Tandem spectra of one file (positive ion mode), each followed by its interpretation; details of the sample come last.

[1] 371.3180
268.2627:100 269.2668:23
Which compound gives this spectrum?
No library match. Tentative formulas, best first: C23H39N4+ (54% of fragment height). RT 314 s.

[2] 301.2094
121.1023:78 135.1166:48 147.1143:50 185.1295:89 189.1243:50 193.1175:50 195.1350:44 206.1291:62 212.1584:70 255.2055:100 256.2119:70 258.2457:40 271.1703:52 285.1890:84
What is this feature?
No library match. No confident formula. Precursor loses CH2O2 to 255.2055. RT 316 s.

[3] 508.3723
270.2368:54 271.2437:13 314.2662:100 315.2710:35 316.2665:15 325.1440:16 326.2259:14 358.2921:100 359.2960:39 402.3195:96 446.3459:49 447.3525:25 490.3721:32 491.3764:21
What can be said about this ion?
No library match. Tentative formulas, best first: C28H50N3O5+ (84% of fragment height). RT 322 s.

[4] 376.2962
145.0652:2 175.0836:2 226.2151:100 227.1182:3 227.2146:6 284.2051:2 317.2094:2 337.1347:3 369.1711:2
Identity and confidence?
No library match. Tentative formulas, best first: C22H38N3O2+ (57% of fragment height). RT 324 s.

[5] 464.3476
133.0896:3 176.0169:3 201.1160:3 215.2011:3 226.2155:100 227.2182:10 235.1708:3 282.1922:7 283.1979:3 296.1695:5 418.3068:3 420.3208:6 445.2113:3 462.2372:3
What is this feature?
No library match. Tentative formulas, best first: C26H46N3O4+ (68% of fragment height). RT 326 s.

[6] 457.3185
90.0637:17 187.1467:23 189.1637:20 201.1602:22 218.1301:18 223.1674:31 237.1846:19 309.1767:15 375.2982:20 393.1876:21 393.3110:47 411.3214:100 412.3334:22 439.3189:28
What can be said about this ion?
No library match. Tentative formulas, best first: C24H46N2O4P+ (69% of fragment height). RT 328 s.

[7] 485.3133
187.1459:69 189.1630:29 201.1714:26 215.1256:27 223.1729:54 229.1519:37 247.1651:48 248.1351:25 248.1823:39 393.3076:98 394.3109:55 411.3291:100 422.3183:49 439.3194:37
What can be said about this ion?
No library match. No confident formula. RT 329 s.

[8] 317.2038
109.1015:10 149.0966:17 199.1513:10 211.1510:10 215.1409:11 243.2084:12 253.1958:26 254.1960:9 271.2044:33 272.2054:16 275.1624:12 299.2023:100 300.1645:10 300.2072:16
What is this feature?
Tentative composition C15H29N2O5+. The call may need more than this one scan. RT 334 s.

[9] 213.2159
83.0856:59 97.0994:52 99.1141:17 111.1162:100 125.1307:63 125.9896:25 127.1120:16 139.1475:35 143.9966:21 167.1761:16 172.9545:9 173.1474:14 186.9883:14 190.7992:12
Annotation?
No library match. No confident formula. RT 334 s.

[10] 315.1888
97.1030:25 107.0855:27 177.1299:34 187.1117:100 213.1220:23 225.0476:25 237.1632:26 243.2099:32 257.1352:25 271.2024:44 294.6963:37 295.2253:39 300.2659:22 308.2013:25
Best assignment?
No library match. No confident formula. Small ions: 97.1030 C7H13+. RT 344 s.

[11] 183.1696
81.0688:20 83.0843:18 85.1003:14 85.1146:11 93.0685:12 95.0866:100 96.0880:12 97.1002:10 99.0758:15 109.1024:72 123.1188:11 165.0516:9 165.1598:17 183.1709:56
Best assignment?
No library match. No confident formula. Precursor loses H2O to 165.1598. RT 350 s.

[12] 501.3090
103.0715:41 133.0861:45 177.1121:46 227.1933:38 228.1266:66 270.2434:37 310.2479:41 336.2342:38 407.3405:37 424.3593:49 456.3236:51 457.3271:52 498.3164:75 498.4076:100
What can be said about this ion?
Tentative composition C23H49O9S+. A better scan would help confirm this. Much of the strong signal is not assigned to this ion. RT 354 s.

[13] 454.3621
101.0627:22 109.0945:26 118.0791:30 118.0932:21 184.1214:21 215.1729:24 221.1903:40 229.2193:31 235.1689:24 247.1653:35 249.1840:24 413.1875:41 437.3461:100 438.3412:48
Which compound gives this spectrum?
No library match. No confident formula. RT 354 s.

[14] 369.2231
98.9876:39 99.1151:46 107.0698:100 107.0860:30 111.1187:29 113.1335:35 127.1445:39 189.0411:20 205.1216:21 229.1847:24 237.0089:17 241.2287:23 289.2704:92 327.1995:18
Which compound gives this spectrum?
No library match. No confident formula. Small ions: 113.1335 C8H17+, 107.0860 C8H11+, 107.0698 C4H11O3+, 99.1151 C7H15+. RT 357 s.

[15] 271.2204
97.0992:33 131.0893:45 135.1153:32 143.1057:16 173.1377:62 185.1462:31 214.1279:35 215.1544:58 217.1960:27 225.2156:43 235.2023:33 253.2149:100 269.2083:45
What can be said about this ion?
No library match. No confident formula. Precursor loses CH2O2 to 225.2156. Small ions: 97.0992 C7H13+. RT 357 s.

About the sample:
Species: Homo sapiens
MS platform: maXis
Preparation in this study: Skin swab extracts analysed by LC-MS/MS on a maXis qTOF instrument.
Material: skin swab extract
Data set: skin swabs
Tags: skin swabs, lesions
